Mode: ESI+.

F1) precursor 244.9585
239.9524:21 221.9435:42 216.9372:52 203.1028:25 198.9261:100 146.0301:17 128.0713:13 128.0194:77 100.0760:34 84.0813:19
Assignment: Reads as inorganic or metal-containing ion. This scan alone may not settle the call. RT 0.9 min.

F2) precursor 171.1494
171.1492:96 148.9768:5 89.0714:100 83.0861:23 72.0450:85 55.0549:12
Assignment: Likely formula C9H18N2O ([M+H]+, ion C9H19N2O+). RT 1.0 min.
Candidates for C9H18N2O [M+H]+, with the chance of each: 3-Cyclohexyl-1,1-dimethylurea, CN(C)C(=O)NC1CCCCC1: 0.14; none of these: 0.86

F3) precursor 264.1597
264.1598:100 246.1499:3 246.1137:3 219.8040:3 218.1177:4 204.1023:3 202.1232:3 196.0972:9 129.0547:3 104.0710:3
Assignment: Likely formula C15H21NO3 ([M+H]+, ion C15H22NO3+). RT 1.0 min.

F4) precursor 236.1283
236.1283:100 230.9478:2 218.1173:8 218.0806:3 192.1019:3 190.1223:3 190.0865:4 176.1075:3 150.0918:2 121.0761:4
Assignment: Ion formula probably C13H18NO3+. RT 1.0 min.

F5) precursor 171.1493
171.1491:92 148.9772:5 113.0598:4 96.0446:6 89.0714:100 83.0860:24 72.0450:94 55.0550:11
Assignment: Likely formula C9H18N2O ([M+H]+, ion C9H19N2O+). RT 1.1 min.
Candidates for C9H18N2O [M+H]+, with the chance of each: 3-Cyclohexyl-1,1-dimethylurea, CN(C)C(=O)NC1CCCCC1: 0.14; none of these: 0.86

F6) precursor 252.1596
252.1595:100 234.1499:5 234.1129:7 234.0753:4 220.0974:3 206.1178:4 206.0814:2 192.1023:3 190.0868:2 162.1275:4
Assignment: Likely formula C14H21NO3 ([M+H]+, ion C14H22NO3+). RT 1.1 min.

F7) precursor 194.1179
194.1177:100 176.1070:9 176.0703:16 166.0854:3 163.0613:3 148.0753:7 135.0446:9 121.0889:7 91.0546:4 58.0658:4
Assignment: Ion formula C11H16NO2+; adduct and structure open. RT 1.1 min.

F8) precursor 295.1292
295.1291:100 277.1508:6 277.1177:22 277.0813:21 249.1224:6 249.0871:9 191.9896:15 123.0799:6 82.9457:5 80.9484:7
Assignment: Ion formula C14H19N2O5+; adduct and structure open. This scan alone may not settle the call. RT 1.0 min.

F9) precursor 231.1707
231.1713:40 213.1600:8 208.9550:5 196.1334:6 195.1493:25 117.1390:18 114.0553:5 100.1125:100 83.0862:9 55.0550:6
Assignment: [M+H]+ of C11H22N2O3, probably 5-(6-aminohexylamino)-5-oxopentanoic acid, NCCCCCCNC(=O)CCCC(=O)O. Likely class: Fatty Acyls. RT 0.9 min.
Candidates for C11H22N2O3 [M+H]+, with the chance of each: 5-(6-aminohexylamino)-5-oxopentanoic acid, NCCCCCCNC(=O)CCCC(=O)O: 0.71; none of these: 0.29

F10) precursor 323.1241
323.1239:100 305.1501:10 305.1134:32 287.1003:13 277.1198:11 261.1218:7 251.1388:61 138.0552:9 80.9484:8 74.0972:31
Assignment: Ion formula C15H19N2O6+; adduct and structure open. This scan alone may not settle the call. RT 1.0 min.

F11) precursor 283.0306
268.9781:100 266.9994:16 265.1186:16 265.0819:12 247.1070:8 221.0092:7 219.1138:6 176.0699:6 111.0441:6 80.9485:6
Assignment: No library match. No formula scored well. RT 1.0 min.

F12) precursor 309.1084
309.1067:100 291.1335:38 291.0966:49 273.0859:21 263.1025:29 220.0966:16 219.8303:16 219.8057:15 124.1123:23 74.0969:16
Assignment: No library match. No formula scored well. Low-mass fragments fit 124.1123 C8H14N+, 74.0969 C4H12N+. RT 1.0 min.

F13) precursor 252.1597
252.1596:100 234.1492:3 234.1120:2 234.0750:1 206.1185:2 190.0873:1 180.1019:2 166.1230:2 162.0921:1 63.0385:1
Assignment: Ion formula probably C14H22NO3+. RT 0.9 min.

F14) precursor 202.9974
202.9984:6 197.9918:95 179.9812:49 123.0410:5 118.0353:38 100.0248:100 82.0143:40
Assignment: Reads as magnesium adduct ion (MgC4H7N2O4S+). RT 1.0 min.

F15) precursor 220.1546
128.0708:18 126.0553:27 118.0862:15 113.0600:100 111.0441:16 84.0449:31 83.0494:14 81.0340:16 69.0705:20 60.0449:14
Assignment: Ion formula probably C10H22NO4+. This scan alone may not settle the call. RT 1.0 min.

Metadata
Source given for the study: environmental samples
Instrument: Q Exactive HF
Preparation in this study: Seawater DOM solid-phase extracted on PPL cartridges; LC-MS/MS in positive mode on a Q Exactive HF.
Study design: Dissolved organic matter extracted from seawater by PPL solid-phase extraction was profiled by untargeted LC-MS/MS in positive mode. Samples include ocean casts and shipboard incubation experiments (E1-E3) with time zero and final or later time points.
Run details: setting: incubation experiment E2; method: LC-MS/MS positive mode, Q Exactive HF; extract: PPL solid-phase extraction; material: seawater dissolved organic matter
Dataset: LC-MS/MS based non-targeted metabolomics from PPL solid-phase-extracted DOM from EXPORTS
